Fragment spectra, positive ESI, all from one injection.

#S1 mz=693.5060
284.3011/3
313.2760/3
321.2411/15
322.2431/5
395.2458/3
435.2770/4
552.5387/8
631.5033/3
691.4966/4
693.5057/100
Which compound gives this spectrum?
Composition C42H70NaO6+; not identified further. Another ion of the same compound would help confirm this. It comes off at 14.7 min.

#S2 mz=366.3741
102.0948/13
105.0597/4
133.0785/4
144.0619/4
210.0249/5
242.1716/4
284.2943/100 [C18H38NO+ loss of C6H10]
284.3440/5
285.2975/17
366.3759/8 [C24H48NO+ (precursor)]
Identity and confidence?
C24H48NO+; most likely C24H47NO as [M+H]+. No structure assigned. This scan alone may not settle the call. (p = 0.84). It comes off at 14.7 min.
Structure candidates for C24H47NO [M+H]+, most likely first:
- 0.23 N-cyclohexyloctadecanamide, CCCCCCCCCCCCCCCCCC(=O)NC1CCCCC1
- 0.77 other

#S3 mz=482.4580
208.2061/40 [C14H26N+]
209.2081/10
236.2364/21 [C16H30N+]
237.2436/8
252.2662/18
264.2184/6
264.2681/100 [C18H34N+]
265.2734/23
282.2770/9
287.2383/7
Best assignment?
A weak lead: Cer 30:1;O2, C30H59NO3, [M+H]+. This scan alone may not settle the call. (p = 0.69). It comes off at 14.8 min.

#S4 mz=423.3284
119.0879/7
121.1030/14
135.1154/9
136.0926/10
164.0814/18
165.0912/100 [C10H13O2+]
189.0907/10 [C12H13O2+]
191.1043/9
205.1227/20 [C13H17O2+]
217.1205/9
Which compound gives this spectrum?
Tentative composition C29H43O2+. This scan alone may not settle the call. (p = 0.88). It comes off at 14.6 min.
Structure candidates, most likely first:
- 0.22 Vatiquinone, CC(C)=CCCC(C)=CCCC(C)=CCCC(C)(O)CCC1=C(C)C(=O)C(C)=C(C)C1=O as [M+H-H2O]+
- 0.10 CC(C)=CCCC(C)=CC=CC(C)=CCCC1(C)CCc2c(C)c(O)c(C)c(C)c2O1 as [M+H]+
- 0.68 other

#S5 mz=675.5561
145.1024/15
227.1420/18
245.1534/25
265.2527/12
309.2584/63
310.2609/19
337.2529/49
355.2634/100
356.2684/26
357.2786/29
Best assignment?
Not annotated. It comes off at 14.6 min.

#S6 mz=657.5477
147.1169/10 [C11H15+]
149.1326/9 [C11H17+]
161.1328/6 [C12H17+]
201.1665/8
215.1778/12
247.1704/6 [C16H23O2+]
261.1860/6 [C17H25O2+]
265.2563/7
357.2796/100 [C24H37O2+]
358.2819/27
Annotation?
C42H73O5+; most likely C42H72O5 as [M+H]+. No structure assigned. Class: Steroids and steroid derivatives. (p = 0.81). It comes off at 14.7 min.
Structure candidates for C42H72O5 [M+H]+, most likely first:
- 0.30 CCCCCCCCC=CCCCCCCCC(=O)OC1CCC2(C)C(CCC3C2CC(O)C2(C)C(C(C)CCC(=O)O)CCC32)C1
- 0.07 CCCCCCCCC=CCCCCCCCC(=O)OC1CCC2(C)C(C1)CC(O)C1C2CCC2(C)C(C(C)CCC(=O)O)CCC12 (in silico)
- 0.63 other

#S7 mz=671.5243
147.1168/14 [C11H15+]
245.1535/15 [C16H21O2+]
299.2561/27
309.2594/54 [C23H33+]
310.2627/14
310.3125/31
337.2533/39 [C24H33O+]
355.2642/100 [C24H35O2+]
356.2668/23
654.5350/14
Annotation?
C42H71O6+; most likely C42H70O6 as [M+H]+. No structure assigned. Class: Steroids and steroid derivatives. (p = 0.86). It comes off at 14.7 min.

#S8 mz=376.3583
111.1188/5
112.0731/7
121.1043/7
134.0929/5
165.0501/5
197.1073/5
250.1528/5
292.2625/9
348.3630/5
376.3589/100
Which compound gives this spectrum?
Tentative composition C25H46NO+. It comes off at 14.8 min.

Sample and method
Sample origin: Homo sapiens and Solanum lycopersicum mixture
Acquired on: maXis
Study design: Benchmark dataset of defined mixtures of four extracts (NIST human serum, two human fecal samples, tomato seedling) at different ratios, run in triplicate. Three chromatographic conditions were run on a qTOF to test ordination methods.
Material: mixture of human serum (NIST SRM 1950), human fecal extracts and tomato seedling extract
Serum percent: 0
Extract: 70/30 methanol/water, SPE Oasis HLB
Dataset: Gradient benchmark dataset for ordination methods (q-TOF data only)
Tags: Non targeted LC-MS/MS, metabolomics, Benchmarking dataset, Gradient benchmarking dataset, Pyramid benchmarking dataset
